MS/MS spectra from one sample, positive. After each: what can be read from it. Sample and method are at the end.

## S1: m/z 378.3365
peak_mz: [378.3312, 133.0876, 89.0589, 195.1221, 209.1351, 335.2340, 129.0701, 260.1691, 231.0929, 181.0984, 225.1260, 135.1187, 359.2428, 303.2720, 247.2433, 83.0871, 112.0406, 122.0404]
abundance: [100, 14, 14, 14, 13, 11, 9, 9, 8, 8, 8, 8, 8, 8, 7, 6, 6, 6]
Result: Tentative composition C22H45NNaO2+. This ion alone may not settle the call. Retention time: 7.0 min.

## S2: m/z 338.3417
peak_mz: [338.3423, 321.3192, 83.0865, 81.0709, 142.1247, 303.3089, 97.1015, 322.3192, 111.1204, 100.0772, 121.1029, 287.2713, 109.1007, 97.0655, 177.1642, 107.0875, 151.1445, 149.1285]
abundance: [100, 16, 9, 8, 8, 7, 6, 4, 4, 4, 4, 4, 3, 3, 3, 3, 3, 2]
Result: Composition C22H44NO+; not identified further. Retention time: 7.1 min.

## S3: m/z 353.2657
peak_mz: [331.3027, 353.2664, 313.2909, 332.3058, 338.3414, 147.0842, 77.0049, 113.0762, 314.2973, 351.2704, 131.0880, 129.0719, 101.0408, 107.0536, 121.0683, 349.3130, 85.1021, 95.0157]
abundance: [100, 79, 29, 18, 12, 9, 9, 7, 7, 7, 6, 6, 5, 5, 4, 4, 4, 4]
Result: Composition C19H38NaO4+; not identified further. This ion alone may not settle the call. Much of the strong signal is not assigned to this ion. Retention time: 7.2 min.

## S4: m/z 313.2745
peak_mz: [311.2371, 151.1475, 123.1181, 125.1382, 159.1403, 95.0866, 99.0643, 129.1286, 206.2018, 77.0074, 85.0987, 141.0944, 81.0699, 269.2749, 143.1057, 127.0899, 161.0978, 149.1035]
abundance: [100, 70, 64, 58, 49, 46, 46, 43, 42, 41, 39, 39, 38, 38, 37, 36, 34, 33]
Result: Fragments with one fitting formula: 151.1475 C11H19+, 81.0699 C6H9+. Retention time: 7.2 min.

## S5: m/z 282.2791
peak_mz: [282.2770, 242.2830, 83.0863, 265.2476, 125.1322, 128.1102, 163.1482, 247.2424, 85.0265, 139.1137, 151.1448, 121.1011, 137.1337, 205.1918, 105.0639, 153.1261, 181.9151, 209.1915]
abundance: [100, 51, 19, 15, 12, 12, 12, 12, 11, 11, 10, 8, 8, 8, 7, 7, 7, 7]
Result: Composition C18H36NO+; not identified further. Retention time: 7.2 min.

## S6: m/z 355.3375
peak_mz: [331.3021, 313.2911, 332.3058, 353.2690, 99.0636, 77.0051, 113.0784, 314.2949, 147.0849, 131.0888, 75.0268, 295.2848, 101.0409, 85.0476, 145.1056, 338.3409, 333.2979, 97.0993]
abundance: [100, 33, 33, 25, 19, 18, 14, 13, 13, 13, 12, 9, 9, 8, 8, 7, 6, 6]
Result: Mass differences fit C3H6 to 313.2911. Retention time: 7.2 min.

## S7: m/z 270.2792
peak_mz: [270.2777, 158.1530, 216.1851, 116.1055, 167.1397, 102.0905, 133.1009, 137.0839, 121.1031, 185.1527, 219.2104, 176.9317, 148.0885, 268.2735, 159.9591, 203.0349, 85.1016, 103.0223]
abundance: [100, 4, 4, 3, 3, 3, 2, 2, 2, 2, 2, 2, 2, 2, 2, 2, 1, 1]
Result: Tentative composition C17H36NO+. Retention time: 7.3 min.

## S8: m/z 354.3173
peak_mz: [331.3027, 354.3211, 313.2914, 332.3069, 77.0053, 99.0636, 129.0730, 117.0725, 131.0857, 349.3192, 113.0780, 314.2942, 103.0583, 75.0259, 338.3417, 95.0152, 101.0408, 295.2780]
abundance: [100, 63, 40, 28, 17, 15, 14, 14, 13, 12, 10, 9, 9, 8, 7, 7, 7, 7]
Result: Fragments with one fitting formula: 131.0857 C10H11+. Retention time: 7.3 min.

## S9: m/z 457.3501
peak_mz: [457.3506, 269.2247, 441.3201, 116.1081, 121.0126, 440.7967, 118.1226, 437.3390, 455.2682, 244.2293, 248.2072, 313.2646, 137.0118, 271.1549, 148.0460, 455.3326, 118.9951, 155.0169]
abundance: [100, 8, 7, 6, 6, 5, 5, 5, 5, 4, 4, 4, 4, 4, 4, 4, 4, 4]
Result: Tentative composition C26H49O6+. A better scan would help confirm this. Retention time: 7.3 min.

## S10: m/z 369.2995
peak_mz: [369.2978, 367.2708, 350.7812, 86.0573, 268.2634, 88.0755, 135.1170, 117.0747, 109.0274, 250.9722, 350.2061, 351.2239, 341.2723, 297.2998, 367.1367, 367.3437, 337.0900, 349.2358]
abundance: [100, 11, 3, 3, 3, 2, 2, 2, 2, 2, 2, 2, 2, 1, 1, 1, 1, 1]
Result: Tentative composition C22H41O4+. A better scan would help confirm this. Retention time: 7.3 min.

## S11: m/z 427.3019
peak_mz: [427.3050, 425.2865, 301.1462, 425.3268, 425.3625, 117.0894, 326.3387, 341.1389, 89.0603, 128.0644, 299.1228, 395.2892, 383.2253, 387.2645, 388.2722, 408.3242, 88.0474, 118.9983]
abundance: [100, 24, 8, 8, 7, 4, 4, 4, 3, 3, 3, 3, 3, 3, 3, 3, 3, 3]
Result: Fragments with one fitting formula: 89.0603 C4H9O2+. Retention time: 7.4 min.

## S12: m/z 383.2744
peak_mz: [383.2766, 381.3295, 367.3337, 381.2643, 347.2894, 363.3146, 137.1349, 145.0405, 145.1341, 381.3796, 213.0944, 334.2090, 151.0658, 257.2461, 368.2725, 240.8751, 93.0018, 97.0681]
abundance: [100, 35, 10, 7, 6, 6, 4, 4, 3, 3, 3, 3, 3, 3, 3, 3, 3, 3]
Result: Fragments with one fitting formula: 145.1341 C7H17N2O+. Retention time: 7.4 min.

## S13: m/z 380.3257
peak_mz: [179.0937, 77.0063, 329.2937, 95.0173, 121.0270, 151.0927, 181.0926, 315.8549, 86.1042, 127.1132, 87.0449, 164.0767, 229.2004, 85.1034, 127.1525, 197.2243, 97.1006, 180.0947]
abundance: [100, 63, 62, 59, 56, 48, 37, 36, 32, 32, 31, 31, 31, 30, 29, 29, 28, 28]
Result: Fragments with one fitting formula: 97.1006 C7H13+, 87.0449 C4H7O2+. Retention time: 7.4 min.

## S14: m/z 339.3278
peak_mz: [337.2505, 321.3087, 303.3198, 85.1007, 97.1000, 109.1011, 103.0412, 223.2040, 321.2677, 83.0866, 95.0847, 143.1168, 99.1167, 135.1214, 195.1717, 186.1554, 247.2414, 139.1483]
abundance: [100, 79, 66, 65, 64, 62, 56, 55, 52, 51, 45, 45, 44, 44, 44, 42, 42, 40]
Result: Tentative composition C22H43O2+. A better scan would help confirm this. Retention time: 7.5 min.

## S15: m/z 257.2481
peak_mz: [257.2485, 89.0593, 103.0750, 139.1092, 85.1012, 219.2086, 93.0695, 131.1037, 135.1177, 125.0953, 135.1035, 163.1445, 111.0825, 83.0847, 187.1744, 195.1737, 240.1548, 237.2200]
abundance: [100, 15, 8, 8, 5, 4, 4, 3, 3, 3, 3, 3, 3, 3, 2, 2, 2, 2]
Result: Composition C16H33O2+; not identified further. Retention time: 7.6 min.

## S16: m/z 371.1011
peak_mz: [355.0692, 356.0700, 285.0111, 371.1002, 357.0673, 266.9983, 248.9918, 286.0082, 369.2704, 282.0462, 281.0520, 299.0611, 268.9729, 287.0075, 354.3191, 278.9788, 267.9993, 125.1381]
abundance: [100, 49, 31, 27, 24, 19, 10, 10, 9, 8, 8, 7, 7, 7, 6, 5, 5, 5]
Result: Likely siloxane background ion. Retention time: 7.6 min.

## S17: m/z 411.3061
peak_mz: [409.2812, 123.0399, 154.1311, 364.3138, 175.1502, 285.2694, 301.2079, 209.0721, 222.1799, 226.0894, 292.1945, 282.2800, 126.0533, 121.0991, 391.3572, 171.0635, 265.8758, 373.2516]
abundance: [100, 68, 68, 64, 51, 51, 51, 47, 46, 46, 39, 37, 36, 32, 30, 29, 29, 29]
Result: Tentative composition C22H44NaO5+. This ion alone may not settle the call. Retention time: 7.6 min.

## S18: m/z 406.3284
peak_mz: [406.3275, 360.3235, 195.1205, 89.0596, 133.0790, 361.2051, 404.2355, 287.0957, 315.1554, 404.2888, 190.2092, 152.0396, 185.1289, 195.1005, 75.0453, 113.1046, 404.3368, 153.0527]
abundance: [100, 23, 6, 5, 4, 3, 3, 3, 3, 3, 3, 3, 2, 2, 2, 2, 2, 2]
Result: Mass differences fit CH2O2 to 360.3235. Fragments with one fitting formula: 89.0596 C4H9O2+. Commonly read as 89.0596 (polyethylene glycol unit), though other structures fit. Formula candidates: C20H44N3O5+ (score 0.08, explains 38%). Retention time: 7.7 min.

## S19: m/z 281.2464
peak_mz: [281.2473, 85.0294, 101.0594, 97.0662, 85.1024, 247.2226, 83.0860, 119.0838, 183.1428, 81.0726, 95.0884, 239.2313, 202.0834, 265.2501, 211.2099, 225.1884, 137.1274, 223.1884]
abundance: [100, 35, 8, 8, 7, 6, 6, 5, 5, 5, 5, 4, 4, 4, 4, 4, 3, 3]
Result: Composition C18H33O2+; not identified further. A better scan would help confirm this. Retention time: 7.7 min.

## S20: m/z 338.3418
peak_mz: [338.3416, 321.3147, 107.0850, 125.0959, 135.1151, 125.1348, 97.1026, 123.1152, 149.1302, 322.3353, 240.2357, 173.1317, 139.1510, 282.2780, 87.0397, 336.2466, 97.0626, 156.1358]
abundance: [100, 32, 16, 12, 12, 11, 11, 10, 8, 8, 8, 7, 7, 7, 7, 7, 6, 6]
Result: A weak lead: FA 22:1 amide, C22H43NO, [M+H]+. Retention time: 7.7 min.

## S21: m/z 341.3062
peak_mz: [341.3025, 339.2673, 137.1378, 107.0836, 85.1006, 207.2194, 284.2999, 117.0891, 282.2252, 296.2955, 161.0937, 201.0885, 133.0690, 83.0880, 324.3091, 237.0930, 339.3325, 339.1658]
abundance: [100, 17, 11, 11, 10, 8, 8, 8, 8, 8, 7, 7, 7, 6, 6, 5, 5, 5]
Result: Tentative composition C21H41O3+. A better scan would help confirm this. Retention time: 7.8 min.

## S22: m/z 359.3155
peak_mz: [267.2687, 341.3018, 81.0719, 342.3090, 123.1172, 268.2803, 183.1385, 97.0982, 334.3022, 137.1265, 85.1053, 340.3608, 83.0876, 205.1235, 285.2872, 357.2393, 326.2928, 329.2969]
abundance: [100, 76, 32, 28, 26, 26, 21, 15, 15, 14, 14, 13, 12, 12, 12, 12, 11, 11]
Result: Composition C21H43O4+; not identified further. Retention time: 7.8 min.

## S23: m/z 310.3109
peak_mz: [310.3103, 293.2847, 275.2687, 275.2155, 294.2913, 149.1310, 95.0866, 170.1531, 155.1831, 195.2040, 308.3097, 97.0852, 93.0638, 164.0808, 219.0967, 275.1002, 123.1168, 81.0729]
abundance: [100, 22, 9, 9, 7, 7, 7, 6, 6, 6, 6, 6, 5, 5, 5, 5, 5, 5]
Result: Tentative composition C20H40NO+. Retention time: 7.8 min.

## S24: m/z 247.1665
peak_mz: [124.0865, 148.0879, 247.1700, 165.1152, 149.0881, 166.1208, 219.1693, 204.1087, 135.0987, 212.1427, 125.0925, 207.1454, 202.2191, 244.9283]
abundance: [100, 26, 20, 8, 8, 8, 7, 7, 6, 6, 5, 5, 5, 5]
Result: Tentative composition C12H19N6+. A better scan would help confirm this. Retention time: 7.9 min.
Fragment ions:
- 124.0865 = C6H10N3+ loss of C6H9N3

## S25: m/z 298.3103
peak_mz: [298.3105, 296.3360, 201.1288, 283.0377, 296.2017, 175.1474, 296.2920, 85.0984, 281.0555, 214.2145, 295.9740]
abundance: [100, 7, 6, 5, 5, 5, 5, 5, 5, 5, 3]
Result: Tentative composition C19H40NO+. Retention time: 8.0 min.

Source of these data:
MS platform: maXis
Study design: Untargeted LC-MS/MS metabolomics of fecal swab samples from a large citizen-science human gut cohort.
Run type: blank
Data set: AmericanGut3K dataset
Repository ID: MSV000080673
